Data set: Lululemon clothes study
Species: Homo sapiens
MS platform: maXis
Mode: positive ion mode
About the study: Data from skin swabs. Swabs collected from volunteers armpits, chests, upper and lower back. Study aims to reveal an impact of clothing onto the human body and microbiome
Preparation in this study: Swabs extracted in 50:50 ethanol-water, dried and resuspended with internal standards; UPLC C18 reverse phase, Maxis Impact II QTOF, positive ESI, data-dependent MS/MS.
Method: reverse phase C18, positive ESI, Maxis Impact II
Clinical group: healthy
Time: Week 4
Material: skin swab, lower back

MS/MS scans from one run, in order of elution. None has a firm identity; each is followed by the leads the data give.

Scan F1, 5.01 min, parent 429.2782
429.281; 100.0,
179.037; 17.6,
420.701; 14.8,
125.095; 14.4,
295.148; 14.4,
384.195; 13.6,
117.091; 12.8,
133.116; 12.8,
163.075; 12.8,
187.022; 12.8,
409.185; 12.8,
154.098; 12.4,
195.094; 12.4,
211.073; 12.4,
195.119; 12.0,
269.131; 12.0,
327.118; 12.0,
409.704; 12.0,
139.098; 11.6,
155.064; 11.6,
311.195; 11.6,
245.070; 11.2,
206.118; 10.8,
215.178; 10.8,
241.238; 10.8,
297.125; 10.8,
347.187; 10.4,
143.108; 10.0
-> Best ion formula, uncertain: C21H42NaO7+. This ion alone may not settle the call.

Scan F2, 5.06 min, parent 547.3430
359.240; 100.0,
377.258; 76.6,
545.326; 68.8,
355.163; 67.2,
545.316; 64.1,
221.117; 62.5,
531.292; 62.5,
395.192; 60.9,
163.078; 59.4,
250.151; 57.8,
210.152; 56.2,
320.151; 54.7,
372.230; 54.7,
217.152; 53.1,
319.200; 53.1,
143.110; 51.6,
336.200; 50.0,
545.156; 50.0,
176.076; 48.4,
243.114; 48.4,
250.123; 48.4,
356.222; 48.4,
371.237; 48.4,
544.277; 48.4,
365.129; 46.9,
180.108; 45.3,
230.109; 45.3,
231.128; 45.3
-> Best ion formula, uncertain: C28H51O10+. A better scan would help confirm this. Much of the strong signal is not assigned to this ion.

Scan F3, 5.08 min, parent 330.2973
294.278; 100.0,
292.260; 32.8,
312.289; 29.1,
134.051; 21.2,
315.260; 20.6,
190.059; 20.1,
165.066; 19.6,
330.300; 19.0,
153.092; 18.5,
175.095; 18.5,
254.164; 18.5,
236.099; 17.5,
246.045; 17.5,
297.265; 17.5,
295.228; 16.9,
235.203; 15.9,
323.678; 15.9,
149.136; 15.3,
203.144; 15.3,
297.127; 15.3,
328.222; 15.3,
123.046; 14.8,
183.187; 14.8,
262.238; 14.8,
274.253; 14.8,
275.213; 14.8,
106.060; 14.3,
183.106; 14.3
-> Best ion formula, uncertain: C19H40NO3+. A better scan would help confirm this. Much of the strong signal is not assigned to this ion.

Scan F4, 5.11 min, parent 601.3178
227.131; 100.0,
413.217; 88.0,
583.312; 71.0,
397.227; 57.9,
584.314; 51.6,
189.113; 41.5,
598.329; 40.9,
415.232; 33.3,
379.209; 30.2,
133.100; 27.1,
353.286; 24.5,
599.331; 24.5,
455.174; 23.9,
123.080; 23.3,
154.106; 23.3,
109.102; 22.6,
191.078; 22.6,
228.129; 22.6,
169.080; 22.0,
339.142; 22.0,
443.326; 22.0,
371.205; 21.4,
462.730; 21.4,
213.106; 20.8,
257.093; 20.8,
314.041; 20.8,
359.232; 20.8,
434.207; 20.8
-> Mass differences fit H2O to 583.312. By mass alone: 109.102 C8H13+.

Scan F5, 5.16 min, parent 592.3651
425.192; 100.0,
557.341; 100.0,
369.227; 96.4 (C20H33O6+),
387.234; 89.1 (C20H35O7+),
125.096; 85.5 (C8H13O+),
189.114; 83.7 (C9H17O4+),
395.173; 81.8,
251.128; 80.0 (C14H19O4+),
589.968; 80.0,
227.129; 76.4 (C12H19O4+),
383.210; 74.5,
415.237; 74.5 (C21H35O8+),
281.139; 72.7 (C15H21O5+),
510.724; 70.9,
151.071; 69.1,
391.224; 67.3,
590.406; 67.3,
207.075; 65.4,
321.157; 65.4,
589.365; 65.4,
238.095; 63.7 (C8H16NO7+),
183.103; 61.8 (C10H15O3+),
294.217; 61.8,
341.192; 61.8 (C18H29O6+),
394.188; 61.8,
248.168; 60.0,
589.272; 60.0,
83.071; 58.2
-> Ion formula C29H54NO11+; adduct and structure open. A better scan would help confirm this. Estimated probability 0.92.

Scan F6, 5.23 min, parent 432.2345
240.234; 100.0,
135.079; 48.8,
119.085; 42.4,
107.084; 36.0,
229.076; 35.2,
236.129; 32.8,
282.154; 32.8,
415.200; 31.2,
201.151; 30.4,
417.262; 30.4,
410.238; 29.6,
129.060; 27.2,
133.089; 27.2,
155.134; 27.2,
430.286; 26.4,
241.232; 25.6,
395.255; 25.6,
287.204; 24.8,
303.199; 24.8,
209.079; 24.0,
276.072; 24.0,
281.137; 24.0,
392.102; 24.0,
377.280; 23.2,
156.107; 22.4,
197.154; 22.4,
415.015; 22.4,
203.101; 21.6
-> Best ion formula, uncertain: C24H34NO6+. A better scan would help confirm this.

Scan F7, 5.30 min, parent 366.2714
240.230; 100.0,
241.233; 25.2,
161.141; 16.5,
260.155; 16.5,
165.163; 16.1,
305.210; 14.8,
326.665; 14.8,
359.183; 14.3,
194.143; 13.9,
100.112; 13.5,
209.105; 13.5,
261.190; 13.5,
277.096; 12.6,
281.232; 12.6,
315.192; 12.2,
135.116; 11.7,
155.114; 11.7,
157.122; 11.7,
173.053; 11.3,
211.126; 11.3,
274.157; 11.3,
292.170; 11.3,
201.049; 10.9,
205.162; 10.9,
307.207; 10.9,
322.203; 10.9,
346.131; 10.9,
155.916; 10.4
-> By mass alone: 161.141 C6H17N4O+, 100.112 C6H14N+.

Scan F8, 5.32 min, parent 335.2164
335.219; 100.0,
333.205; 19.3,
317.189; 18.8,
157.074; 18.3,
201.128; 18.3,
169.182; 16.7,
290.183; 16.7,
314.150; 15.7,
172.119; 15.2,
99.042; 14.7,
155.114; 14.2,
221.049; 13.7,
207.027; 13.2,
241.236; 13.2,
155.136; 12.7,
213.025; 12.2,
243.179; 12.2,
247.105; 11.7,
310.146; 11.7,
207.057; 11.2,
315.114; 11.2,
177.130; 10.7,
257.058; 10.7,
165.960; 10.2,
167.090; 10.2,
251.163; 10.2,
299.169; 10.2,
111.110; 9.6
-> Best ion formula, uncertain: C18H32NaO4+. This ion alone may not settle the call. Much of the strong signal is not assigned to this ion.

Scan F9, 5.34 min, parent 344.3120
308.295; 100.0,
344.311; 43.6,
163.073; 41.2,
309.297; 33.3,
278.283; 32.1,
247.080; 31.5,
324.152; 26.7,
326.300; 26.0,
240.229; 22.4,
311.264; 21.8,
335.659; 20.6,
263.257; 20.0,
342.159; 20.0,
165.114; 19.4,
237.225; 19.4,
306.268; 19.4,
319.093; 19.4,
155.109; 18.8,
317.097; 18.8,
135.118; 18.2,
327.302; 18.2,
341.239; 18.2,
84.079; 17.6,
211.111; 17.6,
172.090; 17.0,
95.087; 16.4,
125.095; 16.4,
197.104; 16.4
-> Best ion formula, uncertain: C20H42NO3+. A better scan would help confirm this. Much of the strong signal is not assigned to this ion.

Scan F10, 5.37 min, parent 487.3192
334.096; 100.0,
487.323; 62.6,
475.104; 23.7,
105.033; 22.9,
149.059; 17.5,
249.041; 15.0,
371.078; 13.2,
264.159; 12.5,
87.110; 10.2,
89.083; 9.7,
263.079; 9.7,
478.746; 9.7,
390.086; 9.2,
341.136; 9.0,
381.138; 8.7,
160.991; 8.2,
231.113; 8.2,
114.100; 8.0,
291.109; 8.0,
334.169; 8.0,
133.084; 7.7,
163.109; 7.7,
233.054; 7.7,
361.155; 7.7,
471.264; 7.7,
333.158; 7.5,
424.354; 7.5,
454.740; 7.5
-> Best ion formula, uncertain: C24H48NaO8+. This ion alone may not settle the call. Much of the strong signal is not assigned to this ion.

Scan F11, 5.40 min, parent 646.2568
337.106; 100.0 (C20H17O5+),
149.060; 85.6 (C9H9O2+),
315.123; 41.2 (C18H19O5+),
316.127; 9.7,
150.063; 8.8,
332.149; 8.0 (C18H22NO5+),
333.150; 4.1 (C22H21O3+)
-> Tentatively Diethylene glycol dibenzoate, O=C(OCCOCCOC(=O)c1ccccc1)c1ccccc1 (C18H18O5, [2M+NH4]+). This ion alone may not settle the call. Estimated probability 0.51.

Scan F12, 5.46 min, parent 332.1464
149.058; 100.0 (C9H9O2+),
148.988; 20.2,
150.063; 15.2,
105.034; 14.6 (C7H5O+),
207.031; 6.2 (C10H7O5+),
295.228; 6.2,
123.086; 6.1,
209.082; 5.9 (C11H13O4+),
256.145; 5.9,
241.019; 5.4,
149.978; 5.2,
149.011; 5.1,
281.255; 5.1,
151.066; 4.9,
155.133; 4.4,
287.015; 4.4,
315.109; 4.4,
111.112; 4.3,
263.086; 4.3,
271.279; 4.1,
313.677; 4.1,
330.176; 4.1,
166.997; 3.9,
277.285; 3.9,
269.282; 3.8,
135.118; 3.6,
150.982; 3.6,
247.164; 3.6
-> Best ion formula, uncertain: C18H22NO5+. A better scan would help confirm this. Estimated probability 0.82.

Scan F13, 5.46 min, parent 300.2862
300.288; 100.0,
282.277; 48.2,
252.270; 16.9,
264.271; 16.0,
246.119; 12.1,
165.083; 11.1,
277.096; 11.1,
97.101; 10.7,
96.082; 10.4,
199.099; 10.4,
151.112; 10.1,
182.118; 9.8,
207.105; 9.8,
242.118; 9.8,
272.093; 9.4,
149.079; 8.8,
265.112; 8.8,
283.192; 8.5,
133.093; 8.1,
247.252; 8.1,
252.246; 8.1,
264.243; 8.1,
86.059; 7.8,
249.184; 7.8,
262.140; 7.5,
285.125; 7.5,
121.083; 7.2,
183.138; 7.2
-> Best ion formula, uncertain: C18H38NO2+. A better scan would help confirm this.

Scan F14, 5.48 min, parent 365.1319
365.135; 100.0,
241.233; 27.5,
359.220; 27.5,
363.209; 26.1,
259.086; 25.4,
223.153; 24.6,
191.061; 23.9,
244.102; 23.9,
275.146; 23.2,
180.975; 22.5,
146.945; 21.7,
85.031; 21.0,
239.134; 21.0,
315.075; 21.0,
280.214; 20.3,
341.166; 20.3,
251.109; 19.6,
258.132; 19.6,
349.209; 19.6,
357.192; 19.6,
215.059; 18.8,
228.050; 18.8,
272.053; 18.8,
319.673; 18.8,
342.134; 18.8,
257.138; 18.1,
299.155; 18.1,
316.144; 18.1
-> Best ion formula, uncertain: C20H22NaO5+. This ion alone may not settle the call. Much of the strong signal is not assigned to this ion.

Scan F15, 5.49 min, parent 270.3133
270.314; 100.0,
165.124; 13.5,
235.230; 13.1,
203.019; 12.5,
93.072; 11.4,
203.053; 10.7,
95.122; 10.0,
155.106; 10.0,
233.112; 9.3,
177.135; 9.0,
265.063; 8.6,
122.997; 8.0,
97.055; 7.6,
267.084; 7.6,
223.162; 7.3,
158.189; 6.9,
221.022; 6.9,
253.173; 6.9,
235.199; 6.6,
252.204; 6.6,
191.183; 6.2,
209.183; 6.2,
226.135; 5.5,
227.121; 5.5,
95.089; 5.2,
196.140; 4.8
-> Best ion formula, uncertain: C18H40N+. A better scan would help confirm this.

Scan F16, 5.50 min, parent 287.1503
113.059; 100.0 (C6H9O2+),
123.086; 14.6,
271.230; 13.4,
81.032; 13.0 (C5H5O+),
248.148; 13.0,
285.220; 12.6,
161.135; 11.5,
211.059; 10.3,
95.089; 9.9,
200.025; 9.9,
229.007; 9.1,
183.095; 8.3,
271.125; 7.9,
98.981; 7.5,
172.067; 7.1,
252.196; 7.1,
271.197; 7.1,
235.195; 6.7,
269.210; 5.9,
243.213; 5.1,
267.934; 4.0
-> Tentatively C=C(C)C(=O)OCCOCCOCCOC(=O)C(=C)C (C14H22O6, [M+H]+). A better scan would help confirm this. Estimated probability 0.64.
Chance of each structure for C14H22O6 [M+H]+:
- C=C(C)C(=O)OCCOCCOCCOC(=O)C(=C)C 0.64
- none of these 0.36

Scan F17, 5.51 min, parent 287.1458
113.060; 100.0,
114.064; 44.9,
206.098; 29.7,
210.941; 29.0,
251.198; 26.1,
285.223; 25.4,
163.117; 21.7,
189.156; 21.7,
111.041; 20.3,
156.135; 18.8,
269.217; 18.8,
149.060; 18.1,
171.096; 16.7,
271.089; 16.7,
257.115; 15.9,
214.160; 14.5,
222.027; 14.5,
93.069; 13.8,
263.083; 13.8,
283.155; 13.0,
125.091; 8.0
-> Best ion formula, uncertain: C14H23O6+. A better scan would help confirm this. Much of the strong signal is not assigned to this ion.

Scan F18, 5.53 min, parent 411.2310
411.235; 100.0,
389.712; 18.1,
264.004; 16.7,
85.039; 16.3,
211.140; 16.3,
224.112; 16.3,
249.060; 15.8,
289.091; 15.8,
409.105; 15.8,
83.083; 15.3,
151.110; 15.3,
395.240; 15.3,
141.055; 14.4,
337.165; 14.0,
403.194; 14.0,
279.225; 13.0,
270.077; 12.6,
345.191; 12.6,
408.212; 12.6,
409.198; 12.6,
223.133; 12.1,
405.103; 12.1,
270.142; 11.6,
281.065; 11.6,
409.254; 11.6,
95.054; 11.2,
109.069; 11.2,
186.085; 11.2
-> Best ion formula, uncertain: C20H36NaO7+. This ion alone may not settle the call. Much of the strong signal is not assigned to this ion.

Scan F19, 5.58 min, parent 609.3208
609.326; 100.0 (C30H50NaO11+ (precursor)),
607.347; 21.7,
421.229; 17.1,
607.358; 14.9,
607.393; 13.7,
265.141; 13.4,
337.108; 12.4 (C11H22NaO10+),
192.098; 11.8,
403.261; 11.8 (C28H35O2+),
475.231; 11.8 (C24H36NaO8+),
312.109; 11.2,
603.832; 11.2,
235.142; 10.6,
239.151; 10.6 (C10H23O6+),
123.048; 10.2,
345.246; 10.2 (C22H33O3+),
522.718; 10.2,
571.366; 10.2,
395.188; 9.9,
422.217; 9.9,
589.376; 9.6,
591.390; 9.6,
607.290; 9.6,
161.093; 9.3 (C9H14NaO+),
313.190; 9.3,
437.249; 9.3,
121.081; 9.0,
183.122; 9.0
-> Best ion formula, uncertain: C30H50NaO11+. This ion alone may not settle the call. Estimated probability 0.78.
